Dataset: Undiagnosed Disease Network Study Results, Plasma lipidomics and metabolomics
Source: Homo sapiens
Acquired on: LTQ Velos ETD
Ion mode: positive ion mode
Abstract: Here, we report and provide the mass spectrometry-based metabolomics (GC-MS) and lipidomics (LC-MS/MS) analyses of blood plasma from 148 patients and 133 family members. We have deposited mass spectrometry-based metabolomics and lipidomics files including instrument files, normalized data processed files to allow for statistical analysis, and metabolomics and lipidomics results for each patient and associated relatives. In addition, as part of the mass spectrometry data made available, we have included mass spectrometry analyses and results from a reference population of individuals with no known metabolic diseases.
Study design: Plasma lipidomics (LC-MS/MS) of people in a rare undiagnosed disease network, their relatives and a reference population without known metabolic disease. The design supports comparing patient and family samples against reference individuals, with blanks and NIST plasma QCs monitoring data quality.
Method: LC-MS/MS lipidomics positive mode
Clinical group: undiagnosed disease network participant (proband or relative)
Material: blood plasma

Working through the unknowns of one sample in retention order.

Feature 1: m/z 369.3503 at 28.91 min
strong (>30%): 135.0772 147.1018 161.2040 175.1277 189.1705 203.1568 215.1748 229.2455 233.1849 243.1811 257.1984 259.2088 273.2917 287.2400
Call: Ion formula C27H45+; adduct and structure open. A better scan would help confirm this. Much of the strong signal is not assigned to this ion.

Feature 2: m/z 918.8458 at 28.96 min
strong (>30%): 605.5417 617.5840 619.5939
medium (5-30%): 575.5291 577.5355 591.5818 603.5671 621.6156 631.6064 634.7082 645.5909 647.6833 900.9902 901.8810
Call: Ion formula C58H112NO6+; adduct and structure open. A better scan would help confirm this.

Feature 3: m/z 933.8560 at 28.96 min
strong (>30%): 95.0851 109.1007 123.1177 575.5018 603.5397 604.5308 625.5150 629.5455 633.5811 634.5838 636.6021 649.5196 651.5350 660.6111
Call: Best ion formula, uncertain: C58H113N2O6+. A better scan would help confirm this.
Peaks: m/z 95.0851 C7H11+; m/z 109.1007 C8H13+; m/z 123.1177 C9H15+; m/z 575.5018 C37H67O4+; m/z 604.5308 C38H70NO4+; m/z 625.5150 C36H69N2O6+; m/z 629.5455 C36H73N2O6+; m/z 633.5811 C41H77O4+; m/z 660.6111 C39H82NO6+

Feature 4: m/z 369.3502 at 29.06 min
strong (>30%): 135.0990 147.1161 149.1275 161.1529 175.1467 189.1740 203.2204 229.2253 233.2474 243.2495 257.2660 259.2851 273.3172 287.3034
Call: Best ion formula, uncertain: C27H45+. A better scan would help confirm this. Much of the strong signal is not assigned to this ion.

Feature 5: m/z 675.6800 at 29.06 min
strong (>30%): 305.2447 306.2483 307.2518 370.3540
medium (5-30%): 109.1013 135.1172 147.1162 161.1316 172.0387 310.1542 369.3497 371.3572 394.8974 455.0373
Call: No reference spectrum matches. No formula scored well. Low-mass fragments fit 147.1162 C11H15+, 135.1172 C10H15+, 109.1013 C8H13+.

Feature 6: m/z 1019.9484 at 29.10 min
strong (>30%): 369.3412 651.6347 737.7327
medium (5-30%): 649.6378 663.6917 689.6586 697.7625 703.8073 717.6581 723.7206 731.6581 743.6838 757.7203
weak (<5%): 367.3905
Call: Best ion formula, uncertain: C72H123O2+. A better scan would help confirm this. Much of the strong signal is not assigned to this ion.

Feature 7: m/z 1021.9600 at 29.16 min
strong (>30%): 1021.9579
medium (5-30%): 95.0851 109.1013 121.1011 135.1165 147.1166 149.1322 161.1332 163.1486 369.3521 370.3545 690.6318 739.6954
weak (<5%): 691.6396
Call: Best ion formula, uncertain: C72H123O2+. What was isolated is the M+2 isotope of that ion.

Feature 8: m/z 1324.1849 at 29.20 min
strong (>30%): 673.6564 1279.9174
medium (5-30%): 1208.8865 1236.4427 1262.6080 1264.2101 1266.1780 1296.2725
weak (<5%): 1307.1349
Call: Best ion formula, uncertain: C90H156NaO4+. Another ion of the same compound would help confirm this. Much of the strong signal is not assigned to this ion.

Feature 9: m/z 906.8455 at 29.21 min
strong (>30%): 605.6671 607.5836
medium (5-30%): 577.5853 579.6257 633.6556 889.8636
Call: Best ion formula, uncertain: C57H112NO6+. A better scan would help confirm this.

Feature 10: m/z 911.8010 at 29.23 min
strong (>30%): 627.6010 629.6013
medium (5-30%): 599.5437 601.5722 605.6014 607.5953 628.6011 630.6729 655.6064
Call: Ion formula C57H108NaO6+; adduct and structure open. A better scan would help confirm this.

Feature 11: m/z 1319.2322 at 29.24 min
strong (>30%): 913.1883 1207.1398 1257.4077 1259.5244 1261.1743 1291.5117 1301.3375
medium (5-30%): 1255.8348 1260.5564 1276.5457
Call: Best ion formula, uncertain: C90H160NO4+. Another ion of the same compound would help confirm this.

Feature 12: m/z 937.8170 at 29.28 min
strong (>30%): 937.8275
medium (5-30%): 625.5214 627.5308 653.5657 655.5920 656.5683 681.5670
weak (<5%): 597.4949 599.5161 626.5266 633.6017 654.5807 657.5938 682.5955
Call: Best ion formula, uncertain: C59H110NaO6+. A better scan would help confirm this.

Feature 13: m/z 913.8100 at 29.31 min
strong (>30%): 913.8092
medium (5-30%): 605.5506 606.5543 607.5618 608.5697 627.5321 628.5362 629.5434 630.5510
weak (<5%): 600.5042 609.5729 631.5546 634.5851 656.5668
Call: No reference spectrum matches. No formula scored well.

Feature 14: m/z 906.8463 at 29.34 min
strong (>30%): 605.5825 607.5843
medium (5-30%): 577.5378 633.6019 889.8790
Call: Ion formula C57H112NO6+; adduct and structure open. A better scan would help confirm this.

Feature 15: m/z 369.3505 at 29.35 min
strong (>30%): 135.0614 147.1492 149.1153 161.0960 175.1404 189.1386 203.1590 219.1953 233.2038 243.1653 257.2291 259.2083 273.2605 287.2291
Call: Best ion formula, uncertain: C27H45+. A better scan would help confirm this. Much of the strong signal is not assigned to this ion.
